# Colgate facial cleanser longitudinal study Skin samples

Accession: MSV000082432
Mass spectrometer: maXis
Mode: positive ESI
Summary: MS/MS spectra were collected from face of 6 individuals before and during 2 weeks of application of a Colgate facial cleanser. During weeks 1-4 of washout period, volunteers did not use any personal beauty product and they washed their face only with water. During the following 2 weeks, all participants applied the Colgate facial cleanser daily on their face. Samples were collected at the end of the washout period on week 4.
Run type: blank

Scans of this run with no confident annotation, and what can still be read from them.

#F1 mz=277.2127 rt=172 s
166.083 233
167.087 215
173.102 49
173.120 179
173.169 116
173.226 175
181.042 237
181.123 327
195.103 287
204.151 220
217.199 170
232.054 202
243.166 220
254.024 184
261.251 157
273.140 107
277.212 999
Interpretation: The ion is C16H30NaO2+. Another ion of the same compound would help confirm this. Some main peaks are unassigned, so the spectrum may be mixed.

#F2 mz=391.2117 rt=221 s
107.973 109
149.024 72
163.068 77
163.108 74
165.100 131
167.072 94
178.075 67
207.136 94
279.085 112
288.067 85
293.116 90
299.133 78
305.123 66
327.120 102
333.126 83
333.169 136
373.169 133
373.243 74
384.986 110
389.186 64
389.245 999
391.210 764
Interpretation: Tentative composition C20H32NaO6+. This scan alone may not settle the call. Some main peaks are unassigned, so the spectrum may be mixed.

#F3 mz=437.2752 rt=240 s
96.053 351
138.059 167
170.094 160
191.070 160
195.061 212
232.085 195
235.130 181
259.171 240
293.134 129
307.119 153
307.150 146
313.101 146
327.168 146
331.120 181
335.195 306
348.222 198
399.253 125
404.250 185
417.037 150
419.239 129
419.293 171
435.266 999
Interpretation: Tentative composition C22H37N4O5+.

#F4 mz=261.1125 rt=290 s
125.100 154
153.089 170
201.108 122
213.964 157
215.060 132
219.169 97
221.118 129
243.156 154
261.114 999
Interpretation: Tentative composition C15H17O4+. This scan alone may not settle the call.

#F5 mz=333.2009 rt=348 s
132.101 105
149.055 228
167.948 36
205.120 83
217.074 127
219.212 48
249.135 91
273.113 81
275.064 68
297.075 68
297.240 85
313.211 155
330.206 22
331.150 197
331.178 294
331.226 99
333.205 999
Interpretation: Tentative composition C18H30NaO4+. Another ion of the same compound would help confirm this.

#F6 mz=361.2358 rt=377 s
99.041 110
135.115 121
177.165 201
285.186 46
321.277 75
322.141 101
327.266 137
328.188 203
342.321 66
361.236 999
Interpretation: Tentative composition C22H33O4+.

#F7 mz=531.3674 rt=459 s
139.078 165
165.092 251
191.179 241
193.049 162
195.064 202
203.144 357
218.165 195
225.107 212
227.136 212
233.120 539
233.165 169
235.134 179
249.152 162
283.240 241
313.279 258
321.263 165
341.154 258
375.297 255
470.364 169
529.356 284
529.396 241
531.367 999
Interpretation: Tentative composition C32H51O6+. This scan alone may not settle the call.

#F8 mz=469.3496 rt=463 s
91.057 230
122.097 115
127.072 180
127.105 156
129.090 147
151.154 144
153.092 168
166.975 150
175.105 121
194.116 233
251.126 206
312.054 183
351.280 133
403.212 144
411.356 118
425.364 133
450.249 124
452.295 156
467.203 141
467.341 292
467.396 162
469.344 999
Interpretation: Small ions: 122.097 C8H12N+.
